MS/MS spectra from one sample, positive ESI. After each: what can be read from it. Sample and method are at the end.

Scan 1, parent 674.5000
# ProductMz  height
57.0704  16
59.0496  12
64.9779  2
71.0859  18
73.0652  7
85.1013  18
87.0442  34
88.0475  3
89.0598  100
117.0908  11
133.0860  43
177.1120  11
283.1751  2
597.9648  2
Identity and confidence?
Tentatively CCCCCCCCCCCOCCOCCOCCOCCOCCOCCOCCOCCOCCOCCOCCO or a related isomer (C33H68O12, [M+NH4]+). Likely class: Organooxygen compounds. (p = 0.65). RT 5.3 min.
Ranked candidates for C33H68O12 [M+NH4]+: CCCCCCCCCCCOCCOCCOCCOCCOCCOCCOCCOCCOCCOCCOCCO, p=65%; not listed, p=35%
Peaks: 177.1120 C8H17O4+; 133.0860 C6H13O3+; 117.0908 C6H13O2+; 89.0598 C4H9O2+; 87.0442 C4H7O2+; 85.1013 C6H13+; 73.0652 C4H9O+; 71.0859 C5H11+; 59.0496 C3H7O+; 57.0704 C4H9+

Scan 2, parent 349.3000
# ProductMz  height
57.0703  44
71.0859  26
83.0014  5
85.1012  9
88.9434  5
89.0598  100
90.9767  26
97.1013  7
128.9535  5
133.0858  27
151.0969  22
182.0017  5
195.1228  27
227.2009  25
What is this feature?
Low-mass fragments fit 97.1013 C7H13+, 89.0598 C4H9O2+, 85.1012 C6H13+, 71.0859 C5H11+, 57.0703 C4H9+. Commonly read as 89.0598 (polyethylene glycol unit), though other structures fit. No confident formula. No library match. RT 5.4 min.

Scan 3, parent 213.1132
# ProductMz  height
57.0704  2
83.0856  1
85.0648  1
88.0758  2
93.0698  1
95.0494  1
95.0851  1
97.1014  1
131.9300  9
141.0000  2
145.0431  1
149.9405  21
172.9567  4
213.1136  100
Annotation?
Likely inorganic or metal-containing ion. This scan alone may not settle the call. (p = 0.76). RT 5.3 min.

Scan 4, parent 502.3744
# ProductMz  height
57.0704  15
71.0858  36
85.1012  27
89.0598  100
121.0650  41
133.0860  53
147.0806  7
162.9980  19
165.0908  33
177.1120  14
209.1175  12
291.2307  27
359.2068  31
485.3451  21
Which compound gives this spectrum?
Tentatively CCCCCCCCCc1ccc(OCCOCCOCCOCCOCCOCCO)cc1 or a related isomer (C27H48O7, [M+NH4]+). Likely class: Benzene and substituted derivatives. (p = 0.51). RT 5.4 min.
Ranked candidates for C27H48O7 [M+NH4]+: CCCCCCC(C)(C)c1ccc(OCCOCCOCCOCCOCCOCCO)cc1, p=21%; CCCCCCCCCc1ccc(OCCOCCOCCOCCOCCOCCO)cc1, p=14%; not listed, p=65%
Peaks: 485.3451 C27H49O7+ (NH3 lost); 359.2068 C18H31O7+; 209.1175 C12H17O3+; 165.0908 C10H13O2+; 147.0806 C10H11O+; 121.0650 C8H9O+; 85.1012 C6H13+; 71.0858 C5H11+; 57.0704 C4H9+

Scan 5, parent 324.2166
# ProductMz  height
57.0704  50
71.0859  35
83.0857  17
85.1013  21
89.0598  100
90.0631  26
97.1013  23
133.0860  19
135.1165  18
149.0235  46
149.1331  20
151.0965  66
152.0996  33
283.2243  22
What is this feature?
Tentative composition C18H30NO4+. (p = 0.63). RT 5.4 min.
Peaks: 151.0965 C6H15O4+; 149.1331 C11H17+; 149.0235 C8H5O3+; 135.1165 C10H15+; 97.1013 C7H13+; 85.1013 C6H13+; 83.0857 C6H11+; 71.0859 C5H11+; 57.0704 C4H9+

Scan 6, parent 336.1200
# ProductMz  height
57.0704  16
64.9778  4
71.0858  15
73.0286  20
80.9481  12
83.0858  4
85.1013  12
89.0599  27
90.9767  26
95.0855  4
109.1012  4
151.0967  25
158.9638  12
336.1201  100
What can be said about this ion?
[M+Na]+ of C18H19NO4, probably Coumarin 314, CCOC(=O)c1cc2cc3c4c(c2oc1=O)CCCN4CCC3. (p = 0.72). RT 5.4 min.
Ranked candidates for C18H19NO4 [M+Na]+: Coumarin 314, CCOC(=O)c1cc2cc3c4c(c2oc1=O)CCCN4CCC3, p=72%; not listed, p=28%
Peaks: 336.1201 C18H19NNaO4+ (precursor); 109.1012 C8H13+; 95.0855 C7H11+; 85.1013 C6H13+; 83.0858 C6H11+; 73.0286 C3H5O2+; 71.0858 C5H11+; 57.0704 C4H9+

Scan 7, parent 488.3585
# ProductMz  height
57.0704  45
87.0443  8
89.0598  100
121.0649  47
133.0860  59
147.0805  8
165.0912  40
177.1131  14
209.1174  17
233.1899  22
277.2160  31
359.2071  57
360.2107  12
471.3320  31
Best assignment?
[M+NH4]+ of C26H46O7, probably CC(C)(C)CC(C)(C)c1ccc(OCCOCCOCCOCCOCCOCCO)cc1. Likely class: Benzene and substituted derivatives. (p = 0.77). RT 5.3 min.
Ranked candidates for C26H46O7 [M+NH4]+: CC(C)(C)CC(C)(C)c1ccc(OCCOCCOCCOCCOCCOCCO)cc1, p=77%; not listed, p=23%
Peaks: 471.3320 C26H47O7+ (NH3 lost); 359.2071 C18H31O7+ (piece *c1ccc(OCCOCCOCCOCCOCCOCCO)cc1); 233.1899 C16H25O+ (piece *CCOc1ccc(C(C)(C)CC(C)(C)C)cc1); 209.1174 C12H17O3+; 165.0912 C10H13O2+; 147.0805 C10H11O+; 121.0649 C8H9O+; 87.0443 C4H7O2+; 57.0704 C4H9+ (piece *C(C)(C)C)

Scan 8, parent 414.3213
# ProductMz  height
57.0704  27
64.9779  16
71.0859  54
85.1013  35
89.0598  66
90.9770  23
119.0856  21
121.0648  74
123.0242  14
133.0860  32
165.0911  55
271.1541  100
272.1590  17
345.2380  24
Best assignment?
Tentatively nonoxynol 4, CCCCCCCCCc1ccc(OCCOCCOCCOCCO)cc1 or a related isomer (C23H40O5, [M+NH4]+). (p = 0.51). RT 5.4 min.
Ranked candidates for C23H40O5 [M+NH4]+: CCCCCCC(C)(C)c1ccc(OCCOCCOCCOCCO)cc1, p=30%; nonoxynol 4, CCCCCCCCCc1ccc(OCCOCCOCCOCCO)cc1, p=19%; not listed, p=51%
Peaks: 271.1541 C14H23O5+; 165.0911 C10H13O2+; 121.0648 C8H9O+; 119.0856 C9H11+; 85.1013 C6H13+; 71.0859 C5H11+; 57.0704 C4H9+

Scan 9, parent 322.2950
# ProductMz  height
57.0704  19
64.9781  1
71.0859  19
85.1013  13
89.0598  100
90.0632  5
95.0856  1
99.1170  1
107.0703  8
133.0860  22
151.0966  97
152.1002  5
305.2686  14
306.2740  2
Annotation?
Likely 2-[2-(2-undecoxyethoxy)ethoxy]ethanol, CCCCCCCCCCCOCCOCCOCCO or a close isomer (C17H36O4, [M+NH4]+). Likely class: Organooxygen compounds. (p = 0.72). RT 5.4 min.
Ranked candidates for C17H36O4 [M+NH4]+: 2-[2-(2-undecoxyethoxy)ethoxy]ethanol, CCCCCCCCCCCOCCOCCOCCO, p=72%; not listed, p=28%
Peaks: 305.2686 C17H37O4+ (NH3 lost); 151.0966 C6H15O4+; 107.0703 C4H11O3+; 85.1013 C6H13+; 71.0859 C5H11+; 57.0704 C4H9+

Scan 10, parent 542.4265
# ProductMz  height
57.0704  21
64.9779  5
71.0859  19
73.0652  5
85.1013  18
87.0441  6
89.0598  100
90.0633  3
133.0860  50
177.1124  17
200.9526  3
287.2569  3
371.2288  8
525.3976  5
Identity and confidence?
Tentatively CCCCCCCCCCCOCCOCCOCCOCCOCCOCCOCCOCCO or a related isomer (C27H56O9, [M+NH4]+). Likely class: Organooxygen compounds. (p = 0.60). RT 5.4 min.
Ranked candidates for C27H56O9 [M+NH4]+: CCCCCCCCCCCOCCOCCOCCOCCOCCOCCOCCOCCO, p=60%; not listed, p=40%
Peaks: 525.3976 C27H57O9+ (NH3 lost); 371.2288 C16H35O9+; 177.1124 C8H17O4+; 133.0860 C6H13O3+; 89.0598 C4H9O2+; 87.0441 C4H7O2+; 85.1013 C6H13+; 73.0652 C4H9O+; 71.0859 C5H11+; 57.0704 C4H9+

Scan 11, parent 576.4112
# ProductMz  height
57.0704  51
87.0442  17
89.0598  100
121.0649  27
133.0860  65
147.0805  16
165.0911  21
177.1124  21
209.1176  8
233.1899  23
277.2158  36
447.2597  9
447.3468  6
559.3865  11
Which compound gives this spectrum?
[M+NH4]+ of C30H54O9; best candidate, uncertain: Anapoe-X-114, CC(C)(C)CC(C)(C)c1ccc(OCCOCCOCCOCCOCCOCCOCCOCCO)cc1. (p = 0.54). RT 5.2 min.
Ranked candidates for C30H54O9 [M+NH4]+: Anapoe-X-114, CC(C)(C)CC(C)(C)c1ccc(OCCOCCOCCOCCOCCOCCOCCOCCO)cc1, p=54%; CCCCCCCCc1ccc(OCCOCCOCCOCCOCCOCCOCCOCCO)cc1, p=11%; not listed, p=35%
Peaks: 559.3865 C30H55O9+ (NH3 lost); 447.3468 C28H47O4+; 447.2597 C22H39O9+; 277.2158 C18H29O2+; 233.1899 C16H25O+; 209.1176 C12H17O3+; 177.1124 C8H17O4+; 165.0911 C10H13O2+; 147.0805 C10H11O+; 133.0860 C6H13O3+; 121.0649 C8H9O+; 89.0598 C4H9O2+; 87.0442 C4H7O2+; 57.0704 C4H9+

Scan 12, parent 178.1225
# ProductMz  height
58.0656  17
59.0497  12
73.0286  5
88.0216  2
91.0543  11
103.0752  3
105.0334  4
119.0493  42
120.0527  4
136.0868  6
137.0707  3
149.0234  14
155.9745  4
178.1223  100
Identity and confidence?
[M]+ of C11H16NO; best candidate, uncertain: trimethyl(phenacyl)azanium, C[N+](C)(C)CC(=O)c1ccccc1. (p = 0.58). RT 5.3 min.
Ranked candidates for C11H16NO [M]+: trimethyl(phenacyl)azanium, C[N+](C)(C)CC(=O)c1ccccc1, p=58%; not listed, p=42%
Peaks: 178.1223 C11H16NO+ (precursor); 119.0493 C8H7O+ (C3H9N lost); 105.0334 C7H5O+ (C4H11N lost); 91.0543 C7H7+ (C4H9NO lost); 59.0497 C3H7O+; 58.0656 C3H8N+

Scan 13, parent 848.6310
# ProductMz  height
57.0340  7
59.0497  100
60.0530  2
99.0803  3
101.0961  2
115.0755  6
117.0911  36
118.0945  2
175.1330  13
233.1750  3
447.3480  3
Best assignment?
[M+NH4]+ of C42H86O15, probably CC(O)COC(C)COC(C)COC(C)COC(C)COC(C)COC(C)COC(C)COC(C)COC(C)COC(C)COC(C)COC(C)COC(C)CO. Likely class: Organooxygen compounds. (p = 0.78). RT 5.2 min.
Ranked candidates for C42H86O15 [M+NH4]+: CC(O)COC(C)COC(C)COC(C)COC(C)COC(C)COC(C)COC(C)COC(C)COC(C)COC(C)COC(C)COC(C)COC(C)CO, p=78%; not listed, p=22%
Peaks: 175.1330 C9H19O3+; 117.0911 C6H13O2+; 115.0755 C6H11O2+; 59.0497 C3H7O+; 57.0340 C3H5O+

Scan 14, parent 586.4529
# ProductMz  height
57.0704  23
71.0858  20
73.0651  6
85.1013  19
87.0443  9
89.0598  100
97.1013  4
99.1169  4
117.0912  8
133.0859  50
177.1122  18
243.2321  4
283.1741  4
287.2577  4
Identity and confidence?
Tentatively CCCCCCCCCCCOCCOCCOCCOCCOCCOCCOCCOCCOCCO or a related isomer (C29H60O10, [M+NH4]+). Likely class: Organooxygen compounds. (p = 0.52). RT 5.3 min.
Ranked candidates for C29H60O10 [M+NH4]+: CCCCCCCCCCCOCCOCCOCCOCCOCCOCCOCCOCCOCCO, p=52%; not listed, p=48%
Peaks: 177.1122 C8H17O4+; 133.0859 C6H13O3+; 117.0912 C6H13O2+; 99.1169 C7H15+; 89.0598 C4H9O2+; 87.0443 C4H7O2+; 85.1013 C6H13+; 73.0651 C4H9O+; 71.0858 C5H11+; 57.0704 C4H9+

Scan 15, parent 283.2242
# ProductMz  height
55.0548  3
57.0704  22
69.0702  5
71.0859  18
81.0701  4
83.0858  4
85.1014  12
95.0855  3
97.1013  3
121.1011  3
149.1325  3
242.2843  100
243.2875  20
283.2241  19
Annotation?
Low-mass fragments fit 85.1014 C6H13+, 71.0859 C5H11+, 57.0704 C4H9+. No confident formula. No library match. RT 5.4 min.

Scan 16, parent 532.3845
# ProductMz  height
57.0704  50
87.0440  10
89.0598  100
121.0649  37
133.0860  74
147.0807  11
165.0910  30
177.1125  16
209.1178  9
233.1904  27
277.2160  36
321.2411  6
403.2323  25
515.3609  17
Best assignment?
[M+NH4]+ of C28H50O8, probably CC(C)(C)CC(C)(C)c1ccc(OCCOCCOCCOCCOCCOCCOCCO)cc1. Likely class: Benzene and substituted derivatives. (p = 0.77). RT 5.3 min.
Ranked candidates for C28H50O8 [M+NH4]+: CC(C)(C)CC(C)(C)c1ccc(OCCOCCOCCOCCOCCOCCOCCO)cc1, p=77%; not listed, p=23%
Peaks: 515.3609 C28H51O8+ (NH3 lost); 403.2323 C20H35O8+ (piece *c1ccc(OCCOCCOCCOCCOCCOCCOCCO)cc1); 277.2160 C18H29O2+ (piece *CCOCCOc1ccc(C(C)(C)CC(C)(C)C)cc1); 233.1904 C16H25O+ (piece *CCOc1ccc(C(C)(C)CC(C)(C)C)cc1); 209.1178 C12H17O3+; 165.0910 C10H13O2+; 147.0807 C10H11O+; 121.0649 C8H9O+; 87.0440 C4H7O2+; 57.0704 C4H9+ (piece *C(C)(C)C)

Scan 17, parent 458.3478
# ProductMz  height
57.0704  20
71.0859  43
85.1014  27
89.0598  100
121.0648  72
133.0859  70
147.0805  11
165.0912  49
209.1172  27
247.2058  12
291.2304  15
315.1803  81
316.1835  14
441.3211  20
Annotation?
Tentatively CCCCCCCCCc1ccc(OCCOCCOCCOCCOCCO)cc1 or a related isomer (C25H44O6, [M+NH4]+). Likely class: Benzene and substituted derivatives. (p = 0.51). RT 5.4 min.
Ranked candidates for C25H44O6 [M+NH4]+: CCCCCCC(C)(C)c1ccc(OCCOCCOCCOCCOCCO)cc1, p=28%; CCCCCCCCCc1ccc(OCCOCCOCCOCCOCCO)cc1, p=14%; not listed, p=58%
Peaks: 441.3211 C25H45O6+ (NH3 lost); 315.1803 C16H27O6+; 247.2058 C17H27O+; 209.1172 C12H17O3+; 165.0912 C10H13O2+; 147.0805 C10H11O+; 121.0648 C8H9O+; 85.1014 C6H13+; 71.0859 C5H11+; 57.0704 C4H9+

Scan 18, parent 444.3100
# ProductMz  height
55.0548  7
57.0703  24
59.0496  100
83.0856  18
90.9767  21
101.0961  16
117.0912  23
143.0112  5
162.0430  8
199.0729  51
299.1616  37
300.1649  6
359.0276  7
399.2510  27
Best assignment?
C20H47NO7P+; most likely C20H43O7P as [M+NH4]+. No structure assigned. (p = 0.81). RT 5.3 min.
Peaks: 399.2510 C18H40O7P+ (C2H7N lost); 299.1616 C12H28O6P+; 199.0729 C6H16O5P+; 143.0112 C2H8O5P+; 117.0912 C6H13O2+; 101.0961 C6H13O+; 83.0856 C6H11+; 59.0496 C3H7O+; 57.0703 C4H9+; 55.0548 C4H7+

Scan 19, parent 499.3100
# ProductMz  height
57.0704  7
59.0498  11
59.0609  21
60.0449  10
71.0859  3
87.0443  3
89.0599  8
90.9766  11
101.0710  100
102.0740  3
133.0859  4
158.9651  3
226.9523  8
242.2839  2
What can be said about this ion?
Low-mass fragments fit 101.0710 C4H9N2O+, 89.0599 C4H9O2+, 60.0449 C2H6NO+, 59.0609 C2H7N2+, 59.0498 C3H7O+, 57.0704 C4H9+. No confident formula. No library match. RT 5.3 min.

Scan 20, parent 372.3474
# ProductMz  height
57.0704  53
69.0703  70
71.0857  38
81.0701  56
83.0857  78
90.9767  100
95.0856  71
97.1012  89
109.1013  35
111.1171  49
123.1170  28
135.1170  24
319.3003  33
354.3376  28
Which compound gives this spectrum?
Composition C22H46NO3+; not identified further. (p = 0.99). RT 5.3 min.
Peaks: 354.3376 C22H44NO2+ (H2O lost); 319.3003 C22H39O+ (2 H2O + NH3 lost); 135.1170 C10H15+; 123.1170 C9H15+; 111.1171 C8H15+; 109.1013 C8H13+; 97.1012 C7H13+; 95.0856 C7H11+; 83.0857 C6H11+; 81.0701 C6H9+; 71.0857 C5H11+; 69.0703 C5H9+; 57.0704 C4H9+

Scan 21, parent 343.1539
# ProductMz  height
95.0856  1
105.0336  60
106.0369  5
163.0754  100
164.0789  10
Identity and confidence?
[M+H]+ of C20H22O5; best candidate, uncertain: Di(propylene glycol) dibenzoate, CC(COCC(C)OC(=O)c1ccccc1)OC(=O)c1ccccc1. Likely class: Benzene and substituted derivatives. (p = 0.61). RT 5.3 min.
Ranked candidates for C20H22O5 [M+H]+: Di(propylene glycol) dibenzoate, CC(COCC(C)OC(=O)c1ccccc1)OC(=O)c1ccccc1, p=61%; 2-(2-benzoyloxypropoxy)propyl benzoate, CC(COC(=O)c1ccccc1)OCC(C)OC(=O)c1ccccc1, p=11%; 3-(3-benzoyloxypropoxy)propyl benzoate, O=C(OCCCOCCCOC(=O)c1ccccc1)c1ccccc1, p=10%; 2-(1-benzoyloxypropan-2-yloxy)propyl benzoate, CC(COC(=O)c1ccccc1)OC(C)COC(=O)c1ccccc1, p=9%; not listed, p=9%
Peaks: 163.0754 C10H11O2+; 105.0336 C7H5O+

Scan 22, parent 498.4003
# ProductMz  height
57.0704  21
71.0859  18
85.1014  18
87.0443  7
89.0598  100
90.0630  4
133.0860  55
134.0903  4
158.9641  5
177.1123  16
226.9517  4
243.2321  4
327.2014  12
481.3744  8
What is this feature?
Tentatively CCCCCCCCCCCOCCOCCOCCOCCOCCOCCOCCO or a related isomer (C25H52O8, [M+NH4]+). Likely class: Organooxygen compounds. (p = 0.54). RT 5.4 min.
Ranked candidates for C25H52O8 [M+NH4]+: CCCCCCCCCCCOCCOCCOCCOCCOCCOCCOCCO, p=54%; not listed, p=46%
Peaks: 481.3744 C25H53O8+ (NH3 lost); 327.2014 C14H31O8+; 243.2321 C15H31O2+; 177.1123 C8H17O4+; 133.0860 C6H13O3+; 89.0598 C4H9O2+; 87.0443 C4H7O2+; 85.1014 C6H13+; 71.0859 C5H11+; 57.0704 C4H9+

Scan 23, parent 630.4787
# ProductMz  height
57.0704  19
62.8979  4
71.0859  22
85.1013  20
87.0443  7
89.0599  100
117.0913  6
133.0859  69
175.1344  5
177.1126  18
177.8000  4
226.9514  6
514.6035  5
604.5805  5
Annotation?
Tentatively CCCCCCCCCCCOCCOCCOCCOCCOCCOCCOCCOCCOCCOCCO or a related isomer (C31H64O11, [M+NH4]+). Likely class: Organooxygen compounds. (p = 0.59). RT 5.3 min.
Ranked candidates for C31H64O11 [M+NH4]+: CCCCCCCCCCCOCCOCCOCCOCCOCCOCCOCCOCCOCCOCCO, p=59%; not listed, p=41%
Peaks: 177.1126 C8H17O4+; 133.0859 C6H13O3+; 117.0913 C6H13O2+; 89.0599 C4H9O2+; 87.0443 C4H7O2+; 85.1013 C6H13+; 71.0859 C5H11+; 57.0704 C4H9+

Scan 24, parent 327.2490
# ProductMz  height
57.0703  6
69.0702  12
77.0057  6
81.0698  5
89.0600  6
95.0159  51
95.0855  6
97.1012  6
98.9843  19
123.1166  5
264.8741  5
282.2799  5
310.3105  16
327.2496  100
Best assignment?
Tentative composition C17H36NaO4+. Another ion of the same compound would help confirm this. RT 5.4 min.

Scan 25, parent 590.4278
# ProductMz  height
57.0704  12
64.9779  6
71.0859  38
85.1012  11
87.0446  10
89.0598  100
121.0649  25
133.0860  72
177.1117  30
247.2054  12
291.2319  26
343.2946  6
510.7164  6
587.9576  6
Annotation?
Tentatively CCCCCCCCCc1ccc(OCCOCCOCCOCCOCCOCCOCCOCCO)cc1 or a related isomer (C31H56O9, [M+NH4]+). Likely class: Phenol ethers. (p = 0.53). RT 5.4 min.
Ranked candidates for C31H56O9 [M+NH4]+: CCCCCCCCCc1ccc(OCCOCCOCCOCCOCCOCCOCCOCCO)cc1, p=42%; CCCCCCC(C)(C)c1ccc(OCCOCCOCCOCCOCCOCCOCCOCCO)cc1, p=7%; CCC(C)CCC(CC)c1ccc(OCCOCCOCCOCCOCCOCCOCCOCCO)cc1, p=3%; not listed, p=48%
Peaks: 291.2319 C19H31O2+; 247.2054 C17H27O+; 121.0649 C8H9O+; 87.0446 C4H7O2+; 85.1012 C6H13+; 71.0859 C5H11+; 57.0704 C4H9+

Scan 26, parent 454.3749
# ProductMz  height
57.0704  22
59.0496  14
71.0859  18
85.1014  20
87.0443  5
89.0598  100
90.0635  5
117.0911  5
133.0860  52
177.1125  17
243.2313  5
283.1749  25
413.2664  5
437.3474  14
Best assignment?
Tentatively CCCCCCCCCCCOCCOCCOCCOCCOCCOCCO or a related isomer (C23H48O7, [M+NH4]+). Likely class: Organooxygen compounds. (p = 0.67). RT 5.4 min.
Ranked candidates for C23H48O7 [M+NH4]+: CCCCCCCCCCCOCCOCCOCCOCCOCCOCCO, p=67%; not listed, p=33%
Peaks: 437.3474 C23H49O7+ (NH3 lost); 283.1749 C12H27O7+; 243.2313 C15H31O2+; 177.1125 C8H17O4+; 133.0860 C6H13O3+; 117.0911 C6H13O2+; 89.0598 C4H9O2+; 87.0443 C4H7O2+; 85.1014 C6H13+; 71.0859 C5H11+; 59.0496 C3H7O+; 57.0704 C4H9+

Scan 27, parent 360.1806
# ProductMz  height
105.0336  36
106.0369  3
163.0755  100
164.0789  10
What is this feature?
[M+NH4]+ of C20H22O5; best candidate, uncertain: Di(propylene glycol) dibenzoate, CC(COCC(C)OC(=O)c1ccccc1)OC(=O)c1ccccc1. Likely class: Benzene and substituted derivatives. (p = 0.63). RT 5.3 min.
Ranked candidates for C20H22O5 [M+NH4]+: Di(propylene glycol) dibenzoate, CC(COCC(C)OC(=O)c1ccccc1)OC(=O)c1ccccc1, p=63%; 2-(2-benzoyloxypropoxy)propyl benzoate, CC(COC(=O)c1ccccc1)OCC(C)OC(=O)c1ccccc1, p=14%; 2-(1-benzoyloxypropan-2-yloxy)propyl benzoate, CC(COC(=O)c1ccccc1)OC(C)COC(=O)c1ccccc1, p=6%; 3-(3-benzoyloxypropoxy)propyl benzoate, O=C(OCCCOCCCOC(=O)c1ccccc1)c1ccccc1, p=4%; not listed, p=13%
Peaks: 163.0755 C10H11O2+; 105.0336 C7H5O+

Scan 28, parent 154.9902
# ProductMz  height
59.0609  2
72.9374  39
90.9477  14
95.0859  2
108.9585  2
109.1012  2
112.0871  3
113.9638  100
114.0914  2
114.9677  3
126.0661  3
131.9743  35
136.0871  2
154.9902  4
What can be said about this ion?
Likely inorganic or metal-containing ion. (p = 0.80). RT 5.3 min.

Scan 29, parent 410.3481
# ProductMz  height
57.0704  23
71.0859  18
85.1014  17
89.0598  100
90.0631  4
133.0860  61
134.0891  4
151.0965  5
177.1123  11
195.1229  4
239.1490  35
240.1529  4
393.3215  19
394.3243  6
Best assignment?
Tentatively 2-[2-[2-[2-(2-undecoxyethoxy)ethoxy]ethoxy]ethoxy]ethanol, CCCCCCCCCCCOCCOCCOCCOCCOCCO or a related isomer (C21H44O6, [M+NH4]+). Likely class: Organooxygen compounds. (p = 0.57). RT 5.4 min.
Ranked candidates for C21H44O6 [M+NH4]+: 2-[2-[2-[2-(2-undecoxyethoxy)ethoxy]ethoxy]ethoxy]ethanol, CCCCCCCCCCCOCCOCCOCCOCCOCCO, p=57%; CC(C)CCCCCCCCOCCOCCOCCOCCOCCO, p=6%; CCCCCCCC(C)CCOCCOCCOCCOCCOCCO, p=5%; CCC(C)CCCCCCCOCCOCCOCCOCCOCCO, p=5%; not listed, p=27%
Peaks: 393.3215 C21H45O6+ (NH3 lost); 239.1490 C10H23O6+; 195.1229 C8H19O5+; 151.0965 C6H15O4+; 85.1014 C6H13+; 71.0859 C5H11+; 57.0704 C4H9+

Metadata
MS platform: Q Exactive
Study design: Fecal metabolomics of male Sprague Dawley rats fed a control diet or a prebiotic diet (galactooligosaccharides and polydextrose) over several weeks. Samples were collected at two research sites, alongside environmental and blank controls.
Run details: material: sulfa drug standard mix (sulfamethazine, sulfamethizole, sulfachloropyridazine, amitriptyline, coumarin 314); run type: standard
Project: ONR RatStudy
Tags: Sleep Deprivation
MassIVE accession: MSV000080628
